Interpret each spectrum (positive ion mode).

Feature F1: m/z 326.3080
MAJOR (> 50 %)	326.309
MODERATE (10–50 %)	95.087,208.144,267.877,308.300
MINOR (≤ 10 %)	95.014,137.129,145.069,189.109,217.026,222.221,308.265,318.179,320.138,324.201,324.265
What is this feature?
Ion formula C20H40NO2+; adduct and structure open. This scan alone may not settle the call. Observed at 6.8 min.

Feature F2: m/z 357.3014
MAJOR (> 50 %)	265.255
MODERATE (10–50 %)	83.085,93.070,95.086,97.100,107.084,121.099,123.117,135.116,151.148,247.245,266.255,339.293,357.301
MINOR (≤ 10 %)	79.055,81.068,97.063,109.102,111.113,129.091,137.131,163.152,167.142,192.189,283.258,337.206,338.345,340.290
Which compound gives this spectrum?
Ion formula C21H41O4+; adduct and structure open. This scan alone may not settle the call. Some main peaks are unassigned, so the spectrum may be mixed. Observed at 7.2 min.

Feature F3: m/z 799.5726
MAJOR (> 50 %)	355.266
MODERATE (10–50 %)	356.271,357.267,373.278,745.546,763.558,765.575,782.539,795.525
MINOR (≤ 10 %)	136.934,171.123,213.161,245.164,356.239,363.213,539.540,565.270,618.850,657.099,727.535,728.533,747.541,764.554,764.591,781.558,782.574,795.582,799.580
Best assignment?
Likely formula C48H78O9 ([M+H]+, ion C48H79O9+). Class: Steroids and steroid derivatives. Observed at 6.5 min.
Assigned peaks: 355.266 = C24H35O2+ | 357.267 = C20H37O5+ | 363.213 = C28H27+ | 539.540 = C35H71O3+ | 727.535 = C48H71O5+ (H8O4 lost) | 745.546 = C48H73O6+ (3 H2O lost) | 747.541 = C44H75O9+ (C4H4 lost) | 781.558 = C48H77O8+ (H2O lost) | 799.580 = precursor
Possible structures for C48H78O9 [M+H]+ (probability): CC(CCC(=O)OC(=O)CCC(C)C1CCC2C3C(O)CC4CC(O)CCC4(C)C3CC(O)C12C)C1CCC2C3C(O)CC4CC(O)CCC4(C)C3CC(O)C12C (0.39) | CC(CCC(=O)OC1CCC2(C)C(C1)CC(O)C1C2CC(O)C2(C)C(C(C)CCC(=O)O)CCC12)C1CCC2C3C(O)CC4CC(O)CCC4(C)C3CC(O)C12C (0.15) | CC(CCC(=O)C1CC(O)CC2CC(O)C3C(CC(O)C4(C)C(C(C)CCC(=O)O)CCC34)C21C)C1CCC2C3C(O)CC4CC(O)CCC4(C)C3CC(O)C12C (0.03) | something else (0.43)

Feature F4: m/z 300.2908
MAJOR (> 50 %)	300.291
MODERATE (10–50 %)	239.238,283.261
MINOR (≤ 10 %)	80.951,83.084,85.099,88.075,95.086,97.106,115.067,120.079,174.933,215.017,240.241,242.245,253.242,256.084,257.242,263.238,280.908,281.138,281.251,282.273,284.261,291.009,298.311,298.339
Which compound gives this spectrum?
Likely formula C18H37NO2 ([M+H]+, ion C18H38NO2+). Observed at 6.6 min.

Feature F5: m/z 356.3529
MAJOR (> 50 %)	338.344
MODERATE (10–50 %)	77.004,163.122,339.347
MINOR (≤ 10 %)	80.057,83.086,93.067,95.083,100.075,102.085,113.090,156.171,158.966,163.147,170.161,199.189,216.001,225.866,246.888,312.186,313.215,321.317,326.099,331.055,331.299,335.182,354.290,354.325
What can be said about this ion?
Likely formula C22H45NO2 ([M+H]+, ion C22H46NO2+). Observed at 7.0 min.
Assigned peaks: 83.086 = C6H11+ | 100.075 = C5H10NO+ | 163.147 = C12H19+ | 321.317 = C22H41O+ (H2O + NH3 lost) | 338.344 = C22H44NO+ (H2O lost)

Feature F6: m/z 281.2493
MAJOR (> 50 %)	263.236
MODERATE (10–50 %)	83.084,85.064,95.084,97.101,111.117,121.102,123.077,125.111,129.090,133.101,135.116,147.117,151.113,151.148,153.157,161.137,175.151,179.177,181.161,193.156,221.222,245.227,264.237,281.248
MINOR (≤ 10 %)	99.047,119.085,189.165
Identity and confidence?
Likely formula C18H32O2 ([M+H]+, ion C18H33O2+). Class: Fatty Acyls. Observed at 7.2 min.
Assigned peaks: 85.064 = C5H9O+ | 97.101 = C7H13+ | 111.117 = C8H15+ | 119.085 = C9H11+ | 121.102 = C9H13+ | 129.090 = C7H13O2+ | 133.101 = C10H13+ | 135.116 = C10H15+ | 147.117 = C11H15+ | 151.148 = C11H19+ | 245.227 = C18H29+ (2 H2O lost) | 263.236 = C18H31O+ (H2O lost) | 281.248 = precursor

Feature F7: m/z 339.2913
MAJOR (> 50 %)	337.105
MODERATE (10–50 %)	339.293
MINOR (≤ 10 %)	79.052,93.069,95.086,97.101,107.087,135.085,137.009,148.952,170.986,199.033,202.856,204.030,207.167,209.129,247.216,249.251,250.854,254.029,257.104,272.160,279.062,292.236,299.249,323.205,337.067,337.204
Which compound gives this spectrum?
Ion formula C21H39O3+; adduct and structure open. This scan alone may not settle the call. Some main peaks are unassigned, so the spectrum may be mixed. Observed at 7.2 min.

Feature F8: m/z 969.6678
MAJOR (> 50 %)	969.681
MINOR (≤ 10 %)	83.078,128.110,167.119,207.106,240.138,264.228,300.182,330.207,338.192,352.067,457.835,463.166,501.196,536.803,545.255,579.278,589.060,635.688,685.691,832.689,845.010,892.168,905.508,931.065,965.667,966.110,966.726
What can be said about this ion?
Best ion formula, uncertain: C48H98NaO17+. Another ion of the same compound would help confirm this. Observed at 6.4 min.

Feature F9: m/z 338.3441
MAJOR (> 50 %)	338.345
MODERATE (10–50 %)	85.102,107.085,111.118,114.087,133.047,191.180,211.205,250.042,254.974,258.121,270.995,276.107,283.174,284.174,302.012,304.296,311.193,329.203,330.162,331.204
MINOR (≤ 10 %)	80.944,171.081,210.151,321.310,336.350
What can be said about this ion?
Best ion formula, uncertain: C22H44NO+. This scan alone may not settle the call. Observed at 7.0 min.

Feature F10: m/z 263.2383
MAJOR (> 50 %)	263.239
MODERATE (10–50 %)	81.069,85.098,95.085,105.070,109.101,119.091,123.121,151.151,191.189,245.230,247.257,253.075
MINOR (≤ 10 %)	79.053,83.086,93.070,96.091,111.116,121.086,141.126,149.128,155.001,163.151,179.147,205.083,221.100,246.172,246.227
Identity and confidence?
Best ion formula, uncertain: C18H31O+. Possibly formed in the source. Observed at 6.7 min.

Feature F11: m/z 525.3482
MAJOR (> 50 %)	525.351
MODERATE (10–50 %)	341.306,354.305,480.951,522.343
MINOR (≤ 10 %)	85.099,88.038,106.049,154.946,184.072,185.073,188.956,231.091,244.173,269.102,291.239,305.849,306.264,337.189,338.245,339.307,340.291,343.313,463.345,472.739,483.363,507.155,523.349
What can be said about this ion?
Low-mass fragments fit 106.049 C3H8NO3+, 88.038 C3H6NO2+. No formula scored well. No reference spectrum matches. Observed at 6.6 min.

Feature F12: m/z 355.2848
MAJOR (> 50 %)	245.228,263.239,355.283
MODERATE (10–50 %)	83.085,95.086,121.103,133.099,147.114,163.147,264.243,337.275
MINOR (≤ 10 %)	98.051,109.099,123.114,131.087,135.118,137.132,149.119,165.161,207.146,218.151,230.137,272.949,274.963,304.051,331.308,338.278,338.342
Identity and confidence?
A weak lead: MG 18:2, C21H38O4, [M+H]+. Observed at 6.6 min.
Assigned peaks: 83.085 = C6H11+ | 95.086 = C7H11+ | 131.087 = C10H11+ | 137.132 = C10H17+ | 163.147 = C12H19+ | 245.228 = C18H29+ | 263.239 = C18H31O+ (C3H8O3 lost) | 337.275 = C21H37O3+ (H2O lost) | 355.283 = precursor

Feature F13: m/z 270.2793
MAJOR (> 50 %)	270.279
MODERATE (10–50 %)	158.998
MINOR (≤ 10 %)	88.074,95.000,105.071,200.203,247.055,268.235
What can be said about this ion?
Best ion formula, uncertain: C17H36NO+. This scan alone may not settle the call. Observed at 7.3 min.

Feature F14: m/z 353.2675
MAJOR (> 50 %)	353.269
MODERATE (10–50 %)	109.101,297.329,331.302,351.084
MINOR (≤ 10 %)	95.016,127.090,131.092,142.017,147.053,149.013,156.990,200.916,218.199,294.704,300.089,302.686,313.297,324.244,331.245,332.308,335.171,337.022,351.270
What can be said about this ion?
Best ion formula, uncertain: C21H37O4+. This scan alone may not settle the call. Observed at 6.9 min.

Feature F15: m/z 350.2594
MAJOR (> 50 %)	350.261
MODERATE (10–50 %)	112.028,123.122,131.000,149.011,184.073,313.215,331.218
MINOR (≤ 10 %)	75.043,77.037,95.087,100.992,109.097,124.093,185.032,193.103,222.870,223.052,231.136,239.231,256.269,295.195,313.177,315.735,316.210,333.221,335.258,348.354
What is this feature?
Low-mass fragments fit 95.087 C7H11+, 75.043 C3H7O2+. No formula scored well. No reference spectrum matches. Observed at 7.0 min.

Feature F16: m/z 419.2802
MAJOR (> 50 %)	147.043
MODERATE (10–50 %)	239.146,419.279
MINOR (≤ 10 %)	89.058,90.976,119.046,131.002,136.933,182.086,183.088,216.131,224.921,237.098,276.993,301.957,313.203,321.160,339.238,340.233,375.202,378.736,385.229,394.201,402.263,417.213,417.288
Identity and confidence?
Best ion formula, uncertain: C25H39O5+. Observed at 6.7 min.

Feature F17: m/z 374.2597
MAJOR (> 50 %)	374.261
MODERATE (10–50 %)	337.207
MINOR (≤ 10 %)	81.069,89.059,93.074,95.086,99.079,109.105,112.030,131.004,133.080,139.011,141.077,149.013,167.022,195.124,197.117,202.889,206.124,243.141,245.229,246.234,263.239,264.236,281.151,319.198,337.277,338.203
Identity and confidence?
Low-mass fragments fit 95.086 C7H11+, 89.059 C4H9O2+. No formula scored well. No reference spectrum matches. Observed at 6.8 min.

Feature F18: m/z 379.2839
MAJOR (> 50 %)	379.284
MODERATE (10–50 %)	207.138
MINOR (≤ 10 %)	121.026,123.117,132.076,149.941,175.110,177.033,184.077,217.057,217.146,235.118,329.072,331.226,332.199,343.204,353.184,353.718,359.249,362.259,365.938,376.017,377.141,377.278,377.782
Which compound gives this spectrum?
Best ion formula, uncertain: C23H39O4+. This scan alone may not settle the call. Observed at 7.1 min.

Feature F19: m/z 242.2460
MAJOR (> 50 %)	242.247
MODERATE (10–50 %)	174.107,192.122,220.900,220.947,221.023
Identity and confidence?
Best ion formula, uncertain: C15H32NO+. This scan alone may not settle the call. Observed at 7.3 min.

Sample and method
Source: Homo sapiens
Acquired on: impact
Study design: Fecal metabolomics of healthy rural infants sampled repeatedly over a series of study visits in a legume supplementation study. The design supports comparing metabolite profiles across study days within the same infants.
Clinical group: healthy
Material: feces
Method: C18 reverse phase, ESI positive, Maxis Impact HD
Time: day 24
Extract: ethanol-water (9:1)
Data set: Malawi Legume Study
